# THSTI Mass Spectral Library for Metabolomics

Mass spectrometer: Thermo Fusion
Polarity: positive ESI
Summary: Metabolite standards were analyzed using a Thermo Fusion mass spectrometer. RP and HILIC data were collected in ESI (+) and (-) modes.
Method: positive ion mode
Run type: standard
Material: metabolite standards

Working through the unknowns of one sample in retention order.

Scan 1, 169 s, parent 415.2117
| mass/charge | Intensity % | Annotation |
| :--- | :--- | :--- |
| 119.085 | 100 | C9H11+ |
| 112.895 | 17 |  |
| 135.080 | 10 | C9H11O+ |
| 148.820 | 8 |  |
| 148.812 | 7 |  |
| 96.922 | 6 |  |
| 113.041 | 5 |  |
| 148.849 | 5 |  |
| 242.870 | 4 |  |
| 127.978 | 4 |  |
| 53.080 | 4 |  |
| 159.918 | 4 |  |
| 71.929 | 4 |  |
Ion C24H31O6+, likely [M+H]+ of C24H30O6; structure open.
Ranked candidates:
  Dimethyldibenzylidene sorbitol, Cc1ccc(C2OC3COC(c4ccc(C)c(C)c4)OC3C(C(O)CO)O2)cc1C as [M+H]+, p=18%
  CCc1ccc(C2OC3COC(c4ccc(CC)cc4)OC3C(C(O)CO)O2)cc1 as [M+H]+, p=16%
  Schizandrin, COc1cc2c(c(OC)c1OC)-c1c(cc(OC)c(OC)c1OC)CC(C)(O)C(C)C2 as [M+H-H2O]+, p=13%
  other, p=53%

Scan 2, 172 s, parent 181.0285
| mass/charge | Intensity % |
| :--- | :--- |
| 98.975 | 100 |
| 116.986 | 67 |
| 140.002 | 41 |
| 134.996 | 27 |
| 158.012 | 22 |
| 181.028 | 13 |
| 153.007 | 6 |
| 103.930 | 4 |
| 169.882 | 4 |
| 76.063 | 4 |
Probably not a sample metabolite as such: calcium adduct ion, CaC6H9N2O2+.

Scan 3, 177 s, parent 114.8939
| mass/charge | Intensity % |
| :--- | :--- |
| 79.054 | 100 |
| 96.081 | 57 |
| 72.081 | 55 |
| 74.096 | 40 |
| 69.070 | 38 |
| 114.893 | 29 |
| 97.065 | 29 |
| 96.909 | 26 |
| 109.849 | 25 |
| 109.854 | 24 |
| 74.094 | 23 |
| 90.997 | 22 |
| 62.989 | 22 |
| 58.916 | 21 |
Not annotated.

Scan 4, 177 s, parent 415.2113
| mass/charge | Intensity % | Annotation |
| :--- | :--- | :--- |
| 119.085 | 100 | C9H11+ |
| 112.896 | 24 |  |
| 148.816 | 9 |  |
| 148.809 | 9 |  |
| 221.163 | 6 |  |
| 148.825 | 6 |  |
| 114.893 | 6 |  |
| 287.285 | 5 |  |
| 393.717 | 5 |  |
| 139.027 | 5 |  |
| 340.064 | 5 |  |
| 226.271 | 4 |  |
| 224.995 | 4 |  |
| 57.956 | 4 |  |
| 56.086 | 4 |  |
Best ion formula, uncertain: C24H31O6+.
Ranked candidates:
  Schizandrin, COc1cc2c(c(OC)c1OC)-c1c(cc(OC)c(OC)c1OC)CC(C)(O)C(C)C2 as [M+H-H2O]+, p=30%
  Dimethyldibenzylidene sorbitol, Cc1ccc(C2OC3COC(c4ccc(C)c(C)c4)OC3C(C(O)CO)O2)cc1C as [M+H]+, p=6%
  other, p=64%

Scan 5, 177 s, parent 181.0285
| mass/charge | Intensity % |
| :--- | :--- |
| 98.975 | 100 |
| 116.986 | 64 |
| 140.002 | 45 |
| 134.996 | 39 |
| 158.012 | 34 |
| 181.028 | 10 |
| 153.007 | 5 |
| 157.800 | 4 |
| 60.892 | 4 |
Probably not a sample metabolite as such: calcium adduct ion, CaC6H9N2O2+.

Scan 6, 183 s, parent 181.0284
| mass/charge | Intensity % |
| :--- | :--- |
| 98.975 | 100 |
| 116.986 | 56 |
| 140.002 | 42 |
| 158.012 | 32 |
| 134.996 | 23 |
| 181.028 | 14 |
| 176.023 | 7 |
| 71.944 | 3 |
Probably not a sample metabolite as such: calcium adduct ion, CaC6H9N2O2+.

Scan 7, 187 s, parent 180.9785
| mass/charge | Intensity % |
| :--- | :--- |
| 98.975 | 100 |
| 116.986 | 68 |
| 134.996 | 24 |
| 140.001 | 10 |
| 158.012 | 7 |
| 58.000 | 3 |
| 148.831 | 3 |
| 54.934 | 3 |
Reads as inorganic or metal-containing ion.

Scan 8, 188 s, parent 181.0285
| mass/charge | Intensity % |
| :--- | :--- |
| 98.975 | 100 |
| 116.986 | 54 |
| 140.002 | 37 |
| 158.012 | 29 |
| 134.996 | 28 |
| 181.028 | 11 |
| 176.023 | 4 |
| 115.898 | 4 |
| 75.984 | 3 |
Probably not a sample metabolite as such: calcium adduct ion, CaC6H9N2O2+.
